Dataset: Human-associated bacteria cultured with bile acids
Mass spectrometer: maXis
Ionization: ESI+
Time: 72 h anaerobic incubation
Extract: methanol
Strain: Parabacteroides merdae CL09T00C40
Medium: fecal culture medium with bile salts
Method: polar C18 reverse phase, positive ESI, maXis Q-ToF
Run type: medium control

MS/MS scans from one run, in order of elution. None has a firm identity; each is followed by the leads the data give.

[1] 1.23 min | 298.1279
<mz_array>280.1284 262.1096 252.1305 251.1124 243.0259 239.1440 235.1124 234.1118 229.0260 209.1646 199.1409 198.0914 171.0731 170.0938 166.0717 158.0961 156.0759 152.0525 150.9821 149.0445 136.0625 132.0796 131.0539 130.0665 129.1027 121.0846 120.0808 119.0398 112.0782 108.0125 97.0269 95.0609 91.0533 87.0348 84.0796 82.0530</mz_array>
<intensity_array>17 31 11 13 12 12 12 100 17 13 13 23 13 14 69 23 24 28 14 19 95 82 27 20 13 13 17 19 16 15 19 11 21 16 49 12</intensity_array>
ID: Ion formula C14H20NO6+; adduct and structure open. A better scan would help confirm this.

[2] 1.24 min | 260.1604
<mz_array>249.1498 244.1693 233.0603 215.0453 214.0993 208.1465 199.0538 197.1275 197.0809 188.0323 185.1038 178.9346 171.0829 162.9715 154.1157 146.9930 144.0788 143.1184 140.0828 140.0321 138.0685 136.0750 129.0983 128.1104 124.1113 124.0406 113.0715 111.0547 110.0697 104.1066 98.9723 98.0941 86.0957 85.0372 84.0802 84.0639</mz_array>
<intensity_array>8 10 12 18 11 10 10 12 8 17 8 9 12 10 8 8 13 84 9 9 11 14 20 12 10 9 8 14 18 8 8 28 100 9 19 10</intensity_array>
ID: Ion formula probably C11H22N3O4+.

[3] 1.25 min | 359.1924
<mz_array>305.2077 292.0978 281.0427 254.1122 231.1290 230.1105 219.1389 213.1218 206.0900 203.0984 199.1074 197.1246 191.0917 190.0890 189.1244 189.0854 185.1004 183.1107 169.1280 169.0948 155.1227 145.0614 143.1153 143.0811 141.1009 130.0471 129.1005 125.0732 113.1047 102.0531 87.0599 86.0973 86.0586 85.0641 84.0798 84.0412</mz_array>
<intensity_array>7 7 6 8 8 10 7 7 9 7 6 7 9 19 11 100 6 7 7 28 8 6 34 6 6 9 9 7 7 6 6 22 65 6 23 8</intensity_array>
<ann>"" "" "" "C11H16N3O4+" "" "" "" "C10H17N2O3+" "" "" "C9H15N2O3+" "" "" "" "C11H15N3+•" "C7H13N2O4+" "" "C9H15N2O2+" "" "" "" "" "" "C6H11N2O2+" "C7H13N2O+" "" "C6H13N2O+" "" "" "" "" "" "C4H8NO+" "C5H9O+" "C5H10N+" ""</ann>
ID: Ion formula probably C15H27N4O6+. A better scan would help confirm this.
Candidates for C15H26N4O6 [M+H]+, with the chance of each: CCC(C)C(NC(=O)CNC(=O)CNC(=O)C(C)NC(C)=O)C(=O)O (in silico), p=0.08; COC(=O)C(C)NC(=O)C(C)NC(=O)C(C)NC(=O)C(C)NC(C)=O, p=0.03; not listed, p=0.89

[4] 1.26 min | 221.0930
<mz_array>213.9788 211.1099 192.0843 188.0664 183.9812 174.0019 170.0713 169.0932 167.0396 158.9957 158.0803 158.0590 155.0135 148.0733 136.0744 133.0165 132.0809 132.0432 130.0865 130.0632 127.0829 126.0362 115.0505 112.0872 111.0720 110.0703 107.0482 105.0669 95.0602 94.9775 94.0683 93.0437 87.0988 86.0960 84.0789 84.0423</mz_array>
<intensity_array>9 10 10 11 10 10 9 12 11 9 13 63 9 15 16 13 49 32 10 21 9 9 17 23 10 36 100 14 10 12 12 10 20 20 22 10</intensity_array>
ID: Ion formula C11H13N2O3+; adduct and structure open. A better scan would help confirm this.

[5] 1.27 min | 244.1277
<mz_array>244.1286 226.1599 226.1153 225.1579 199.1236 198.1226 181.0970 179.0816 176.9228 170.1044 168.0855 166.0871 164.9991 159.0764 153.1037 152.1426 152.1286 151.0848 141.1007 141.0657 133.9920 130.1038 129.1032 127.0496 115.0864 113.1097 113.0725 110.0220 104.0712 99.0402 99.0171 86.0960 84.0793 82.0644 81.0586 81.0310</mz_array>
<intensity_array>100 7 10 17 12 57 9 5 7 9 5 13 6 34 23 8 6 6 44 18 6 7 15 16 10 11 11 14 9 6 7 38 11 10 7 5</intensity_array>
<ann>"C10H18N3O4+ (precursor)" "" "" "" "" "C9H16N3O2+ loss of CH2O2" "C9H13N2O2+ loss of CH5NO2" "" "" "" "" "" "" "" "" "" "" "C8H11N2O+ loss of C2H7NO3" "C7H13N2O+" "C6H9N2O2+" "" "" "" "C5H7N2O2+" "C5H11N2O+" "" "" "C5H4NO2+" "" "" "" "C5H12N+" "C5H10N+" "C5H8N+" "" ""</ann>
ID: Ion formula probably C10H18N3O4+. A better scan would help confirm this.

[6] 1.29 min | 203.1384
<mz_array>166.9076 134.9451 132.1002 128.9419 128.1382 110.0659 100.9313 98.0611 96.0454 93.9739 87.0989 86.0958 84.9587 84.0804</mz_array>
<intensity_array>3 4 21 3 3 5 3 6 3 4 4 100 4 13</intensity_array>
<ann>"" "" "C6H14NO2+ loss of C3H5NO" "" "" "" "" "" "" "" "" "C5H12N+" "" "C5H10N+"</ann>
ID: Likely formula C9H18N2O3 ([M+H]+, ion C9H19N2O3+). Class: Carboxylic acids and derivatives. A better scan would help confirm this.
Candidates for C9H18N2O3 [M+H]+, with the chance of each: Ala-Ile, CCC(C)C(NC(=O)C(C)N)C(=O)O, p=0.07; Ala-Leu, CC(C)CC(NC(=O)C(C)N)C(=O)O, p=0.05; Leu-ala, CC(C)CC(N)C(=O)NC(C)C(=O)O, p=0.04; not listed, p=0.84

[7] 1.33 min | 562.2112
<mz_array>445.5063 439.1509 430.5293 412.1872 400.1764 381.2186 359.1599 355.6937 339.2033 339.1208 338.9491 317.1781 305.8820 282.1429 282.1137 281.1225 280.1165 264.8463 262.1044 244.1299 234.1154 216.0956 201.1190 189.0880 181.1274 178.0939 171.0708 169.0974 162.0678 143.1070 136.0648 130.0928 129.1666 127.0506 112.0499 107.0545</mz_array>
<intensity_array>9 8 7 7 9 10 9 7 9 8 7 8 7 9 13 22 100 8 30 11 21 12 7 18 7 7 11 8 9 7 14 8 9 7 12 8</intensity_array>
<ann>"" "" "" "" "C15H30NO11+" "" "" "" "" "" "" "" "" "" "" "" "C14H18NO5+" "" "C14H16NO4+" "" "" "" "" "" "" "" "" "" "" "" "" "" "" "" "" ""</ann>
ID: Ion formula probably C24H36NO14+. A better scan would help confirm this.

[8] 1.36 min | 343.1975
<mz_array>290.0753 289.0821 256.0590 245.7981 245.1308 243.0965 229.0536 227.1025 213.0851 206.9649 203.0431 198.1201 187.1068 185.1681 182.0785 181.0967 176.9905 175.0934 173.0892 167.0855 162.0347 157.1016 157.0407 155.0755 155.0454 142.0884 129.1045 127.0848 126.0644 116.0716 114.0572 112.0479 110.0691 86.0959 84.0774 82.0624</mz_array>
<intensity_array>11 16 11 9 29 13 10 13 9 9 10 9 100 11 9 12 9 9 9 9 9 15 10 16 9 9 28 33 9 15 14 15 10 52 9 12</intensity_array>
<ann>"" "" "" "" "" "C10H15N2O5+" "" "C13H13N3O+•" "C9H13N2O4+" "" "" "" "C8H15N2O3+" "" "" "C9H13N2O2+" "" "" "" "" "" "" "" "" "" "" "" "C6H11N2O+" "C5H8N3O+" "" "" "" "" "C5H12N+" "" ""</ann>
ID: Ion formula probably C15H27N4O5+.
Candidates for C15H26N4O5 [M+H]+, with the chance of each: CC(C)CC(NC(N)=O)C(=O)OCC(=O)NC(=O)NC1CCCC1, p=0.06; CCC(C)C(NC(N)=O)C(=O)NC(C)C(=O)N1CCCC1C(=O)O (in silico), p=0.04; not listed, p=0.90

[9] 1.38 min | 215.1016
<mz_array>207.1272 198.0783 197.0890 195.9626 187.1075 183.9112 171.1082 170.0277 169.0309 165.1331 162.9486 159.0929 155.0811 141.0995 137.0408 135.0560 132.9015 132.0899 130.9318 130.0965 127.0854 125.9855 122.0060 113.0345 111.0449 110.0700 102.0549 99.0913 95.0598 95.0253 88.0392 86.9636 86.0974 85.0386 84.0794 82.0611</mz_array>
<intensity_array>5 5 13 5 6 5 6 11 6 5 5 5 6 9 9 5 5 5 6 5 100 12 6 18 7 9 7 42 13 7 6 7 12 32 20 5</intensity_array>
<ann>"" "" "" "" "C8H15N2O3+ loss of CO" "" "" "" "" "" "" "" "C7H11N2O2+ loss of C2H4O2" "" "" "" "" "" "" "" "C6H11N2O+ loss of C3H4O3" "" "" "C4H5N2O2+" "" "" "C4H8NO2+" "C5H11N2+" "C5H7N2+" "" "C3H6NO2+" "" "" "C3H5N2O+" "C5H10N+" ""</ann>
ID: Ion formula C9H15N2O4+; adduct and structure open. A better scan would help confirm this.

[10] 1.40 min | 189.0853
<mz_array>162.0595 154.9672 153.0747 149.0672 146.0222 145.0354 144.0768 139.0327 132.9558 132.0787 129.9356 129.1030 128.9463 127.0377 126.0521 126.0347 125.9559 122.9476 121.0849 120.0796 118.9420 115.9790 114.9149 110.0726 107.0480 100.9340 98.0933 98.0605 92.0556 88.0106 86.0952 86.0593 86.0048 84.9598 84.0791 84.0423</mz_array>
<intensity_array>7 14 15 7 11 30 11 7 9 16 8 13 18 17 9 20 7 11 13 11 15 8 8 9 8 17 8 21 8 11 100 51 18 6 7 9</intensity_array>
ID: Low-mass fragments fit 121.0849 C5H13O3+, 120.0796 C8H10N+, 86.0952 C5H12N+, 86.0593 C4H8NO+. No formula scored well. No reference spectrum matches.

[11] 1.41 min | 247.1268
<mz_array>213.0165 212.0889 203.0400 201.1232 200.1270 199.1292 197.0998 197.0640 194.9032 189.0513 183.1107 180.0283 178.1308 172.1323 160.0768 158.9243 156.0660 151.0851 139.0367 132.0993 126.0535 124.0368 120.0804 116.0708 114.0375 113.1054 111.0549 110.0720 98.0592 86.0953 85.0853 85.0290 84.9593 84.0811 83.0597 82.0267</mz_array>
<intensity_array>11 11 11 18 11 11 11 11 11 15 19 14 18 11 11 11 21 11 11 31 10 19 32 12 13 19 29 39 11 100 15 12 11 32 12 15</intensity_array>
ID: Precursor loses H2O + NH3 to 212.0889. Low-mass fragments fit 172.1323 C9H18NO2+, 120.0804 C8H10N+, 111.0549 C5H7N2O+, 86.0953 C5H12N+, 84.0811 C5H10N+, 83.0597 C4H7N2+. No formula scored well. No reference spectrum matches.

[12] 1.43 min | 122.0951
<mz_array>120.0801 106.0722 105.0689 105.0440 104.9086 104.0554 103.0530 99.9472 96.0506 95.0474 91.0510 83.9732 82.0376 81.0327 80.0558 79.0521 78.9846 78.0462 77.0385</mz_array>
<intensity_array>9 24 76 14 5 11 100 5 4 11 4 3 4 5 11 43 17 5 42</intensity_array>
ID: Precursor loses NH3 to 105.0689. Low-mass fragments fit 120.0801 C8H10N+, 105.0689 C8H9+, 77.0385 C6H5+. No formula scored well. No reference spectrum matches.

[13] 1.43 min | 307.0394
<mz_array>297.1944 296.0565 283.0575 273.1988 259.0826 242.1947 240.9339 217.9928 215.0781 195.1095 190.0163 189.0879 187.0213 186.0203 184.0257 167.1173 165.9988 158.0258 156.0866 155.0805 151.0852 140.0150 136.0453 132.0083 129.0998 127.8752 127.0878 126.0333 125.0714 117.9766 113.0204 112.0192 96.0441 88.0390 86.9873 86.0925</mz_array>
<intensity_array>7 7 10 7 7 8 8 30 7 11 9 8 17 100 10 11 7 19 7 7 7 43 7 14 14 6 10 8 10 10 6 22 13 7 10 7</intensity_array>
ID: Low-mass fragments fit 96.0441 C5H6NO+, 88.0390 C3H6NO2+. No formula scored well. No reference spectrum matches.

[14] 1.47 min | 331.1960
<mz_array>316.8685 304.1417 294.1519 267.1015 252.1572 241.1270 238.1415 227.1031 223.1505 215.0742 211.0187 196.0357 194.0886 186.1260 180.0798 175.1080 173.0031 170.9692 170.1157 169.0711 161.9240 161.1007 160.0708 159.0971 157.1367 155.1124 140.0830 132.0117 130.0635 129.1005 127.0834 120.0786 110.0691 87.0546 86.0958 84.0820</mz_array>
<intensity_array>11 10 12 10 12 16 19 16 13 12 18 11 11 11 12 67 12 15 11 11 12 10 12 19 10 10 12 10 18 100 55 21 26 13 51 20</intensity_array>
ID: Ion formula probably C14H27N4O5+. A better scan would help confirm this.

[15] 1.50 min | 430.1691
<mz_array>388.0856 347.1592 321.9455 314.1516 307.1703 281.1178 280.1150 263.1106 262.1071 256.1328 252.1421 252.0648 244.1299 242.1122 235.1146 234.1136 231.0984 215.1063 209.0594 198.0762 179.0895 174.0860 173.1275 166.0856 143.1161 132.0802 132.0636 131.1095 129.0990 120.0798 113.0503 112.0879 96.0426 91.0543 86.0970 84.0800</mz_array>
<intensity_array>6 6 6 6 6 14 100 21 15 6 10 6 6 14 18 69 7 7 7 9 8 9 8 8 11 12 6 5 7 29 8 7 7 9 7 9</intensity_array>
<ann>"" "" "" "" "" "" "C14H18NO5+" "C11H19O7+" "C14H16NO4+" "C16H18NO2+" "C10H22NO6+" "" "" "C12H18O5+•" "" "" "" "C14H15O2+" "C14H9O2+" "" "C7H15O5+" "" "" "C9H12NO2+" "" "C9H10N+" "" "" "" "C8H10N+" "" "" "" "C7H7+" "" "C5H10N+"</ann>
ID: Likely formula C19H27NO10 ([M+H]+, ion C19H28NO10+). A better scan would help confirm this.
